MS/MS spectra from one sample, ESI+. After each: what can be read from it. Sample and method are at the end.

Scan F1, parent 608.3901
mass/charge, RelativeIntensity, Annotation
109.0646, 862, C7H9O+
127.0752, 768, C7H11O2+
143.0701, 2971, C7H11O3+
155.0103, 421, C3H8O5P+
183.1015, 1357, C10H15O3+
184.0731, 9609, C5H15NO4P+
217.1070, 2152, C10H17O5+
267.2681, 576, C18H35O+
294.3152, 1009, C20H40N+
309.2785, 6133, C20H37O2+
341.3045, 10000, C21H41O3+
392.2921, 2297, C20H43NO4P+
395.3147, 715, C24H43O4+
449.3624, 4080, C28H49O4+
467.3760, 3745, 
608.3815, 653, 
Ion formula probably C30H59NO9P+. Class: Glycerophospholipids. Estimated probability 0.77. RT = 25.0 min

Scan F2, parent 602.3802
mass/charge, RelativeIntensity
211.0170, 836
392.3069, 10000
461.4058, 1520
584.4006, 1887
Likely the lipid PE 26:3 (C31H56NO8P, [M+H]+). A better scan would help confirm this. Estimated probability 0.82. RT = 25.2 min

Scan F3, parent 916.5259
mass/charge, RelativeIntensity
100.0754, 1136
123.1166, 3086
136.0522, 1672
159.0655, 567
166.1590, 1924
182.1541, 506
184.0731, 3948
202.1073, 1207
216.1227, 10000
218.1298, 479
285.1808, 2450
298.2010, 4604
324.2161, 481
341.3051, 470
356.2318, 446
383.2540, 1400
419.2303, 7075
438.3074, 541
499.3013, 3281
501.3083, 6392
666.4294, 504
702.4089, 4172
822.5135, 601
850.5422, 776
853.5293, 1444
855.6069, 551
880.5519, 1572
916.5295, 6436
Precursor loses HCl to 880.5519. Small ions: 166.1590 C11H20N+, 123.1166 C9H15+. RT = 25.2 min

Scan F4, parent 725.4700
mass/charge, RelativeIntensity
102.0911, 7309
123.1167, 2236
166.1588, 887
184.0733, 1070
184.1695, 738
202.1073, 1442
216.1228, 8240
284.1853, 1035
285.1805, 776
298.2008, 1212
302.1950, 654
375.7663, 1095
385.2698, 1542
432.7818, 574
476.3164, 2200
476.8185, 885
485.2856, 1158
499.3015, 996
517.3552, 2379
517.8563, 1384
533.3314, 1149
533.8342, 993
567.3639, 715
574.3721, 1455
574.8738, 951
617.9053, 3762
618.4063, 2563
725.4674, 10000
Small ions: 166.1588 C11H20N+, 123.1167 C9H15+. RT = 25.3 min

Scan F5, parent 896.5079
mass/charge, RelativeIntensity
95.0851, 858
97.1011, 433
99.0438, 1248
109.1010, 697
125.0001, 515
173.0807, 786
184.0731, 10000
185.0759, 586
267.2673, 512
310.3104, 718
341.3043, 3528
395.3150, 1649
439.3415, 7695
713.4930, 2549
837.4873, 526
Small ions: 109.1010 C8H13+, 95.0851 C7H11+. RT = 25.4 min

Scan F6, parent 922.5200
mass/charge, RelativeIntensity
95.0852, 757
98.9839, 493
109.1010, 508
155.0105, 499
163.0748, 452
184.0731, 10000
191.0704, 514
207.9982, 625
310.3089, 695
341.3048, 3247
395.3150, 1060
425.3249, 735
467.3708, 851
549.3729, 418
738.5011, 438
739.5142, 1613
Small ions: 109.1010 C8H13+, 95.0852 C7H11+. RT = 25.7 min

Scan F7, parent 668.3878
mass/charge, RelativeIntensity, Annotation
443.2527, 717, 
527.3699, 10000, C31H52NaO5+
545.3805, 1700, 
625.3466, 5044, C31H55NaO9P+ (C2H5N lost)
668.3882, 687, precursor
Tentatively the lipid PE 28:3;O (C33H60NO9P, [M+Na]+). This ion alone may not settle the call. Estimated probability 0.67. RT = 26.4 min

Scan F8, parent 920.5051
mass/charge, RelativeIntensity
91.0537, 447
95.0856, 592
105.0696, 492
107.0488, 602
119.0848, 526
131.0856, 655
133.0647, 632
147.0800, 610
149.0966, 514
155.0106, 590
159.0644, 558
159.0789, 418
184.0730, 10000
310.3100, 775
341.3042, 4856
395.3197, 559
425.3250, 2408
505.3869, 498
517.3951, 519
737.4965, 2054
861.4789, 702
Small ions: 149.0966 C10H13O+, 131.0856 C10H11+, 119.0848 C9H11+, 95.0856 C7H11+. RT = 26.8 min

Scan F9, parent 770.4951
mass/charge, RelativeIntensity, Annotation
129.0545, 1263, C6H9O3+
171.0652, 919, C8H11O4+
184.0731, 10000, C5H15NO4P+
217.1224, 696, C14H17O2+
219.1743, 463, C15H23O+
235.1682, 428, C15H23O2+
266.2841, 3152, C18H36N+
284.2944, 407, C18H38NO+
289.1793, 1010, C18H25O3+
297.1844, 930, C20H25O2+
315.1954, 1306, C20H27O3+
333.2065, 767, C20H29O4+
364.2609, 1671, C18H39NO4P+
389.2324, 912, C23H33O5+
407.2423, 4690, C23H35O6+
Ion formula probably C41H73NO10P+. Estimated probability 0.77. RT = 27.9 min

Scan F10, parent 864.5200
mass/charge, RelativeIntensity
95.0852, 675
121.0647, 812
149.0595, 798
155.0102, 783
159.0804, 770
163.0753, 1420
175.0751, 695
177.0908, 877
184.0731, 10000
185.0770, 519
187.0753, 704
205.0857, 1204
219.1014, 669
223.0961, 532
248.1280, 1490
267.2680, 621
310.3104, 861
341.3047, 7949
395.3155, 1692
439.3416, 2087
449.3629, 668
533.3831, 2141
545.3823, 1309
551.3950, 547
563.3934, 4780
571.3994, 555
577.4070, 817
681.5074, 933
Small ions: 121.0647 C8H9O+, 95.0852 C7H11+. RT = 28.0 min

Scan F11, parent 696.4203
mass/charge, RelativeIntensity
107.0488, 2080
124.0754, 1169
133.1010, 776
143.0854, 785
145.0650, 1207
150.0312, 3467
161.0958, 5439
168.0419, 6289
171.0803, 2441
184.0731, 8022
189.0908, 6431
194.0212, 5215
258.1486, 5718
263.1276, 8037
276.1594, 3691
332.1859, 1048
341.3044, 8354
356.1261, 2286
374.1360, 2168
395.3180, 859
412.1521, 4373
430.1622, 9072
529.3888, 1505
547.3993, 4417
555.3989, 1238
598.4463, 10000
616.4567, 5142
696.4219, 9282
Precursor loses HPO3 to 616.4567, H3PO4 to 598.4463. Candidate ion formulas, none certain: C37H63NO9P+, score 0.52. Top candidate: [M+H]+ of C37H62NO9P. Assuming C37H63NO9P+: peaks explained: 616.4567 C37H62NO6+, 598.4463 C37H60NO5+, 547.3993 C33H55O6+, 430.1622 C19H29NO8P+, 412.1521 C19H27NO7P+, 374.1360 C16H25NO7P+, 341.3044 C21H41O3+, 332.1859 C19H26NO4+, 276.1594 C16H22NO3+, 263.1276 C15H19O4+, 258.1486 C16H20NO2+, 194.0212 C5H9NO5P+, 189.0908 C12H13O2+, 184.0731 C5H15NO4P+, 171.0803 C12H11O+, 168.0419 C4H11NO4P+, 161.0958 C11H13O+, 150.0312 C4H9NO3P+, 145.0650 C10H9O+, 143.0854 C11H11+, 133.1010 C10H13+, 124.0754 C7H10NO+, 107.0488 C7H7O+. RT = 28.2 min

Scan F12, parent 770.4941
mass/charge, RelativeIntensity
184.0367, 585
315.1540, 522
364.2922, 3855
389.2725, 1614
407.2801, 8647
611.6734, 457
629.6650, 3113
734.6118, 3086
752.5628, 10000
Ion formula probably C41H73NO10P+. A better scan would help confirm this. Much of the strong signal is not assigned to this ion. RT = 28.9 min

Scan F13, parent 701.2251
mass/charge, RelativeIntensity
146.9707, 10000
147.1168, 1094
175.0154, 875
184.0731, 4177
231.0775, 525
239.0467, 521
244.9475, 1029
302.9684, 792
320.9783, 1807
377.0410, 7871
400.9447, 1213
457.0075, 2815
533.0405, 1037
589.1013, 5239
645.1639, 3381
Precursor loses C4H8 to 645.1639. Candidate ion formulas, none certain: C34H39FN2O11P+, score 0.81; C25H42N4O17P+, score 0.16. Top candidate: [M+H]+ of C34H38FN2O11P. Assuming C34H39FN2O11P+: main product ions: 645.1639 C30H31FN2O11P+, 589.1013 C26H23FN2O11P+, 533.0405 C22H15FN2O11P+, 184.0731 C5H15NO4P+. RT = 29.0 min

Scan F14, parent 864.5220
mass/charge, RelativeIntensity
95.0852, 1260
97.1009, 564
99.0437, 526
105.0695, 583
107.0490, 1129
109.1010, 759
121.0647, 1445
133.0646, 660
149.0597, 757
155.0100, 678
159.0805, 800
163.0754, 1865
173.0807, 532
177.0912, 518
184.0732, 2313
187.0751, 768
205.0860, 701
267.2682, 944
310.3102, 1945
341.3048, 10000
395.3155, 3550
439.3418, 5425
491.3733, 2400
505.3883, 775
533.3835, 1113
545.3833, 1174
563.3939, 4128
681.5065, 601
Small ions: 121.0647 C8H9O+, 109.1010 C8H13+, 105.0695 C8H9+, 97.1009 C7H13+, 95.0852 C7H11+. RT = 30.0 min

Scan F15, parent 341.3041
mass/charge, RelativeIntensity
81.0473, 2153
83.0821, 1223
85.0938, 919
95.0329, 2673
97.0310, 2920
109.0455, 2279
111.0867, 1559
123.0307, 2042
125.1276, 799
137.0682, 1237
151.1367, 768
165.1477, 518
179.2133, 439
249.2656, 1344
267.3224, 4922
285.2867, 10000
Ion formula C21H41O3+; adduct and structure open. A better scan would help confirm this. Much of the strong signal is not assigned to this ion. RT = 30.3 min

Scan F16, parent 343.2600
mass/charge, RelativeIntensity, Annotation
95.0853, 425, C7H11+
96.0886, 212, 
97.1010, 177, C7H13+
109.1010, 400, C8H13+
121.1012, 237, C9H13+
123.1168, 197, C9H15+
131.0855, 218, C10H11+
133.1014, 166, C10H13+
135.1170, 236, C10H15+
145.1011, 200, C11H13+
147.1169, 221, C11H15+
149.1323, 242, C11H17+
159.1169, 235, C12H15+
161.1325, 289, C12H17+
163.1480, 199, C12H19+
173.1324, 311, C13H17+
175.1482, 184, C13H19+
187.1482, 272, C14H19+
201.1637, 335, C15H21+
215.1794, 235, C16H23+
221.1535, 208, C14H21O2+
261.1850, 163, C17H25O2+ (C6H10 lost)
269.2263, 601, C20H29+ (C3H6O2 lost)
283.2063, 211, C20H27O+ (C3H8O lost)
286.2823, 309, 
293.2264, 505, C22H29+ (CH6O2 lost)
311.2368, 1000, C22H31O+ (CH4O lost)
343.2631, 10000, precursor
Tentatively the lipid FA 22:6 methyl ester (C23H34O2, [M+H]+). Estimated probability 0.59. RT = 30.6 min

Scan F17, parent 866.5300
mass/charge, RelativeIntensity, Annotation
95.0852, 1093, C7H11+
133.0654, 480, C9H9O+
184.0731, 10000, C5H15NO4P+
267.2670, 428, C18H35O+
341.3048, 2566, C21H41O3+
342.3083, 1741, 
343.3115, 1000, 
395.3142, 847, C24H43O4+
396.3179, 542, 
409.3317, 448, C25H45O4+
439.3423, 854, C26H47O5+
440.3461, 947, 
441.3509, 530, 
481.3875, 2881, C29H53O5+
491.3751, 466, 
492.3766, 531, 
493.3790, 1063, C30H54O3P+
501.2529, 452, C32H38O3P+
553.4113, 1761, 
564.3933, 579, 
565.3950, 818, 
682.5055, 409, C42H68NO6+
683.4962, 1132, 
807.5047, 587, 
Tentatively the lipid PC 42:11;O2 (C50H78NO10P, [M+H-H2O]+). Estimated probability 0.65. RT = 30.9 min

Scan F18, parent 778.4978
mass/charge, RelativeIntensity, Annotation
124.9994, 721, C2H6O4P+
184.0730, 10000, C5H15NO4P+
297.1844, 483, C20H25O2+
322.2159, 870, C22H28NO+
338.2116, 474, C22H28NO2+
340.1683, 435, 
340.2267, 2096, C22H30NO2+
341.3037, 1541, C21H41O3+
358.2373, 1927, C22H32NO3+
395.3142, 609, C24H43O4+
420.1926, 463, C22H31NO5P+
438.2035, 2642, C22H33NO6P+
456.2140, 1539, C22H35NO7P+
494.2293, 969, C25H37NO7P+
512.2398, 2573, C25H39NO8P+
680.5239, 963, C43H70NO5+ (H3PO4 lost)
698.5364, 635, C43H72NO6+ (HPO3 lost)
760.4935, 592, C43H71NO8P+ (H2O lost)
778.5023, 2756, precursor
Ion formula probably C43H73NO9P+. Estimated probability 0.74. RT = 31.0 min

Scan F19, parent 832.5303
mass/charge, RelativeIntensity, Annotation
184.0730, 10000, C5H15NO4P+
185.0767, 410, 
299.1997, 943, C20H27O2+
310.3100, 495, C20H40NO+
341.3043, 4670, C21H41O3+
395.3148, 960, C24H43O4+
517.3881, 483, C32H53O5+
639.4977, 1096, 
657.5076, 3174, 
[M+H]+ of C43H78NO12P; a weak lead is CCCCCCCCCCCCCCCCCC(=O)OCC(COP(=O)(O)OCCN)OC(=O)CCCC=CCC1C2CC(OO2)C1C=CC(CCCCC)OO or something close to it. Estimated probability 0.55. RT = 31.5 min.
Chance of each structure for C43H78NO12P [M+H]+: CCCCCCCCCCCCCCCCCC(=O)OCC(COP(=O)(O)OCCN)OC(=O)CCCC=CCC1C2CC(OO2)C1C=CC(CCCCC)OO: 7%; CCCCCCCCC=CCCCCCCCC(=O)OCC(COP(=O)(O)OCCN)OC(=O)CCCC=CCC1C(O)CC(O)OC1C=CC(O)CCCCC: 4%; none of these: 89%

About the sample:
Source: Papio anubis
Instrument: LTQ Orbitrap Velos (Thermo Scientific)
Material: fetal cardiac tissue
Data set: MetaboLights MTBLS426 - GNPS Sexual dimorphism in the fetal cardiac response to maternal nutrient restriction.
Keywords: Papio anubis
